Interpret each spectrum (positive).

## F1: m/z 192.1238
+++, over 50%: 99.0445 [C5H7O2+]; 160.0968 [C7H14NO3+]; 192.1229 [precursor]
++, 10 to 50%: 59.0498 [C3H7O+]; 60.0451 [C2H6NO+]; 65.0393 [C5H5+]; 71.0498 [C4H7O+]; 74.0607 [C3H8NO+]; 83.0497 [C5H7O+]; 84.0449 [C4H6NO+]; 85.0289 [C4H5O2+]; 87.0446 [C4H7O2+]; 93.0340 [C6H5O+]; 97.0652 [C6H9O+]; 98.0605 [C5H8NO+]; 104.0710 [C4H10NO2+]; 111.0443 [C6H7O2+]; 113.0600 [C6H9O2+]; 118.0865 [C5H12NO2+]; 129.0103; 133.0649; 135.0440; 142.0863 [C7H12NO2+]; 143.0704 [C7H11O3+]; 147.0804; 163.0752; 167.9771; 190.1226
+, up to 10%: 85.0654 [C5H9O+]; 99.0001; 113.0422; 131.0703 [C6H11O3+]; 135.0806; 149.0598
Assignment: C8H18NO4+; most likely C8H17NO4 as [M+H]+. No structure assigned. Elutes at 107 s.

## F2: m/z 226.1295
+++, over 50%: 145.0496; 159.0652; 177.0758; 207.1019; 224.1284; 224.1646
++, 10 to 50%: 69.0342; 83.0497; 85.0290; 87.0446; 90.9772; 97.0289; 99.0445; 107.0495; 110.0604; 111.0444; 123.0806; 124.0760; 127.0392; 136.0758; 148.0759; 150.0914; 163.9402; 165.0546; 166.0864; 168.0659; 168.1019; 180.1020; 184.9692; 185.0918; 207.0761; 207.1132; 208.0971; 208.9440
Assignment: C8H20NO6+; most likely C8H16O6 as [M+NH4]+. No structure assigned. Elutes at 107 s.

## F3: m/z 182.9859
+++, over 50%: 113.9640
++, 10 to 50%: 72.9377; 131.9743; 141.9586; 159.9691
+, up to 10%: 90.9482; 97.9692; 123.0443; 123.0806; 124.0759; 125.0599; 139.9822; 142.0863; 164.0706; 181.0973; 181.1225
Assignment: Likely inorganic or metal-containing ion. Elutes at 108 s.

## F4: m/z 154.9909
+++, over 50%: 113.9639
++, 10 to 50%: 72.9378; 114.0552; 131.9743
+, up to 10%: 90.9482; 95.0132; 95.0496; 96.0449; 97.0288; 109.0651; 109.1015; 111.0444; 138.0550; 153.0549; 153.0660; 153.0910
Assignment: Probably not a sample metabolite as such: iron adduct ion, FeC4H7N2O+. Elutes at 108 s.

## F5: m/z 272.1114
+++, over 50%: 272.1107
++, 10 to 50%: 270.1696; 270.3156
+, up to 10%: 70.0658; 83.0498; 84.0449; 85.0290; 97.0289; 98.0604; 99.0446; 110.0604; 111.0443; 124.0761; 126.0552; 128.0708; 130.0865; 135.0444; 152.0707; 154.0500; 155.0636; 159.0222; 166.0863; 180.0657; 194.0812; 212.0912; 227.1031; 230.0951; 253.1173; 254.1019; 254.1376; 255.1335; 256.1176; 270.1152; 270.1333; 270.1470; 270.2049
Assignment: Low-mass fragments fit 99.0446 C5H7O2+, 98.0604 C5H8NO+, 97.0289 C5H5O2+, 85.0290 C4H5O2+, 84.0449 C4H6NO+, 83.0498 C5H7O+, 70.0658 C4H8N+. No formula scored well. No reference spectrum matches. Elutes at 108 s.

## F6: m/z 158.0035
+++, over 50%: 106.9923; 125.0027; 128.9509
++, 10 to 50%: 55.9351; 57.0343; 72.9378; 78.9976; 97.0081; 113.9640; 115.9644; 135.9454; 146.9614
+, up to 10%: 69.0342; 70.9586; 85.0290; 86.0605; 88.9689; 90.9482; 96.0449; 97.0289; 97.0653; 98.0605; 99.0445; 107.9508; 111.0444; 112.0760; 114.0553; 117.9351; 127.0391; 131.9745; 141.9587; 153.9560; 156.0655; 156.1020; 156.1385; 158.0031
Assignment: Low-mass fragments fit 97.0289 C5H5O2+, 85.0290 C4H5O2+. No formula scored well. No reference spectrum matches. Elutes at 109 s.

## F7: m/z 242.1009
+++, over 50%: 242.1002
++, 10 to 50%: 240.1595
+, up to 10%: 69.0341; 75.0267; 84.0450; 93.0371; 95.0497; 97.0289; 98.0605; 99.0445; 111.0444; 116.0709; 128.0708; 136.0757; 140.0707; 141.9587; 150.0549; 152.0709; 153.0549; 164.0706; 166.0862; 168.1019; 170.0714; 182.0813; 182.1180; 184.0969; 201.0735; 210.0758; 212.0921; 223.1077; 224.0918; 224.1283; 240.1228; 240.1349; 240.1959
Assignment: Composition C9H17NNaO5+; not identified further. Another ion of the same compound would help confirm this. Elutes at 109 s.

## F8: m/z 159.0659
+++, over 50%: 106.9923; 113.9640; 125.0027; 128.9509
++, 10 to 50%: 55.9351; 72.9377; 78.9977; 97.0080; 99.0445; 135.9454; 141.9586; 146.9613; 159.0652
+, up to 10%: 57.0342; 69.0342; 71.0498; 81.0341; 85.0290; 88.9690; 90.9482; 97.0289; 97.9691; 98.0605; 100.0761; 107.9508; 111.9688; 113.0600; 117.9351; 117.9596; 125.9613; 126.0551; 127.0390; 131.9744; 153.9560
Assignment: Ion formula probably C7H11O4+. Another ion of the same compound would help confirm this. Much of the strong signal is not assigned to this ion. Elutes at 110 s.

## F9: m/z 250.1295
+++, over 50%: 138.0550 [C7H8NO2+]
++, 10 to 50%: 83.0498 [C5H7O+]; 84.0450 [C4H6NO+]; 98.0605 [C5H8NO+]; 111.0445 [C6H7O2+]; 124.0759 [C7H10NO+]; 126.0552 [C6H8NO2+]; 128.0708 [C6H10NO2+]; 140.0706 [C7H10NO2+]; 158.0813 [C7H12NO3+]; 161.0961; 168.0656 [C8H10NO3+]; 181.0973; 182.0814 [C9H12NO3+]; 199.1077; 200.0918 [C9H14NO4+]; 218.1025 [C9H16NO5+]; 218.1387; 232.0968; 233.0916; 234.1124; 248.1278; 248.1636; 250.1274 [precursor]
+, up to 10%: 85.0289 [C4H5O2+]; 90.0554 [C3H8NO2+]; 96.0449 [C5H6NO+]; 110.0604 [C6H8NO+]; 139.0583; 141.0546 [C7H9O3+]; 146.0813 [C6H12NO3+]; 150.0675; 190.0863; 204.1026; 205.0970; 206.1178
Assignment: C10H20NO6+; most likely C10H19NO6 as [M+H]+. No structure assigned. Likely class: Organooxygen compounds. Elutes at 110 s.

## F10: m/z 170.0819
+++, over 50%: 83.0497 [C5H7O+]; 111.0444 [C6H7O2+]; 128.0708 [C6H10NO2+]; 128.9509
++, 10 to 50%: 60.0451 [C2H6NO+]; 82.0657 [C5H8N+]; 84.0449 [C4H6NO+]; 86.0606 [C4H8NO+]; 89.0715; 98.0605 [C5H8NO+]; 110.0604 [C6H8NO+]; 126.0551 [C6H8NO2+]; 130.0080; 130.9665; 137.0234; 146.9614; 148.0184; 148.9771; 152.0707 [C8H10NO2+]; 168.0656; 170.0812 [precursor]
+, up to 10%: 72.0451 [C3H6NO+]; 83.0861 [C6H11+]; 88.9690; 89.9404; 107.0859; 109.0651 [C7H9O+]; 123.0807; 124.0759 [C7H10NO+]; 125.0600 [C7H9O2+]; 128.0194; 138.0550 [C7H8NO2+]; 141.0546 [C7H9O3+]; 152.1070; 168.1021; 168.1383
Assignment: Composition C8H12NO3+; not identified further. Elutes at 110 s.

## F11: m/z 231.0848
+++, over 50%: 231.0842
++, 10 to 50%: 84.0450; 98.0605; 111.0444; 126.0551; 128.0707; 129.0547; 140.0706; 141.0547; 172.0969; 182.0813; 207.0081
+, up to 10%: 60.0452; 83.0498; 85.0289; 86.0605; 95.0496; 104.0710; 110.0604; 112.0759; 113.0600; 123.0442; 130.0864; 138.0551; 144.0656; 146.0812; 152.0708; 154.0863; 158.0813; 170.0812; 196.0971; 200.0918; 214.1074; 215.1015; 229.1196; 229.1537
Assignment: Composition C8H16NaO6+; not identified further. Another ion of the same compound would help confirm this. Elutes at 110 s.

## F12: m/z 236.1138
+++, over 50%: 159.0652 [C7H11O4+]; 234.1488
++, 10 to 50%: 83.0497 [C5H7O+]; 99.0444 [C5H7O2+]; 111.0443 [C6H7O2+]; 126.0552 [C6H8NO2+]; 135.0112; 138.0550 [C7H8NO2+]; 145.0496 [C6H9O4+]; 179.1069; 186.0758 [C8H12NO4+]; 192.1022; 201.0757 [C9H13O5+]; 204.0870 [C8H14NO5+]; 213.9229; 217.0245; 218.0812; 218.1182; 219.0764; 219.1126; 220.0970; 234.1126
+, up to 10%: 98.0603 [C5H8NO+]; 113.0599 [C6H9O2+]; 113.9640; 115.0393 [C5H7O3+]; 141.0546 [C7H9O3+]; 164.0708 [C9H10NO2+]; 168.0655 [C8H10NO3+]; 178.0862; 183.9123; 190.0865; 191.0702; 203.9356; 217.0971; 219.1489
Assignment: Ion formula probably C9H18NO6+. Elutes at 112 s.

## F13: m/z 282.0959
+++, over 50%: 111.0444 [C6H7O2+]; 280.1536; 282.0950 [precursor]
++, 10 to 50%: 182.0800 [C7H13NNaO3+]; 267.0714 [C10H14NNaO6+•]; 280.1161; 280.1905
+, up to 10%: 70.0659 [C4H8N+]; 74.0607 [C3H8NO+]; 83.0498 [C5H7O+]; 97.0289 [C5H5O2+]; 123.0796; 126.0552 [C6H8NO2+]; 127.0391 [C6H7O3+]; 136.0756 [C8H10NO+]; 149.0234 [C8H5O3+]; 150.0267; 152.0708 [C8H10NO2+]; 165.0548 [C9H9O3+]; 170.0924; 178.0863 [C10H12NO2+]; 192.1019; 220.0973; 235.1071; 236.0916; 236.1281; 237.1239; 238.1080; 242.0993; 248.1137; 251.0257; 263.1025; 263.1386; 264.0856 [C11H15NNaO5+]; 264.1229; 265.1181
Assignment: Ion formula probably C11H17NNaO6+. Another ion of the same compound would help confirm this. Elutes at 112 s.

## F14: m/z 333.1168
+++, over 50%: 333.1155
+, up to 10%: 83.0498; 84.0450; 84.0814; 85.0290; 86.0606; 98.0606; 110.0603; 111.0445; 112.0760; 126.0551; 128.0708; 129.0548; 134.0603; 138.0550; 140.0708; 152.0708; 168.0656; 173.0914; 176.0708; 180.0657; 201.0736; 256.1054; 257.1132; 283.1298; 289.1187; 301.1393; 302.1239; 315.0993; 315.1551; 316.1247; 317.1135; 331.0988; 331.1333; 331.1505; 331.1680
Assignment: Mass differences fit C5H8O4 to 201.0736. Low-mass fragments fit 111.0445 C6H7O2+, 98.0606 C5H8NO+, 86.0606 C4H8NO+, 85.0290 C4H5O2+, 84.0814 C5H10N+, 84.0450 C4H6NO+, 83.0498 C5H7O+. No formula scored well. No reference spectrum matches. Elutes at 112 s.

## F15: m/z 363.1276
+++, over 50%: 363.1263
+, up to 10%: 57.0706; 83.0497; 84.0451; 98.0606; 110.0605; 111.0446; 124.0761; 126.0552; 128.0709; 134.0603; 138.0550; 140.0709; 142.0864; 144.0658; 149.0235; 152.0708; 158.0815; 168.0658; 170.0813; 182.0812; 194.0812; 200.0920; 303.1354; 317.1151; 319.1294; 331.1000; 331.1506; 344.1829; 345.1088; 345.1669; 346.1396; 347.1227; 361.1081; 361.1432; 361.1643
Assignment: Mass differences fit CH4O to 331.1000. Low-mass fragments fit 144.0658 C6H10NO3+, 111.0446 C6H7O2+, 110.0605 C6H8NO+, 98.0606 C5H8NO+, 84.0451 C4H6NO+, 83.0497 C5H7O+, 57.0706 C4H9+. No formula scored well. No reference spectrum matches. Elutes at 112 s.

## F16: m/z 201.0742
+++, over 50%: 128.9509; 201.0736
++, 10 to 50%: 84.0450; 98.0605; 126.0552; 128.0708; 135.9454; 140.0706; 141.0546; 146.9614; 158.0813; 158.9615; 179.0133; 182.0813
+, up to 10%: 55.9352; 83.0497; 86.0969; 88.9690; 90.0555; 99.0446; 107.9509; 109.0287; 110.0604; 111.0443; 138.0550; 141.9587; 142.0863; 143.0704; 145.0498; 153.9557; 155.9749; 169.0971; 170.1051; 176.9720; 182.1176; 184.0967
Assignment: Low-mass fragments fit 110.0604 C6H8NO+, 98.0605 C5H8NO+, 90.0555 C3H8NO2+, 84.0450 C4H6NO+. No formula scored well. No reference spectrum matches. Elutes at 112 s.

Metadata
Listed for the study as a whole: Synechococcus, environmental samples
MS platform: Q Exactive HF-X
Preparation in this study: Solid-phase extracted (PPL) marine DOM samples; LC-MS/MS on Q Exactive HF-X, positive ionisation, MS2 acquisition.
Method: positive mode, MS2, Q Exactive HF-X
Project: DOM Interlab-LCMS 2021 - lab 18
Tags: DOM, Interlab LCMS
MassIVE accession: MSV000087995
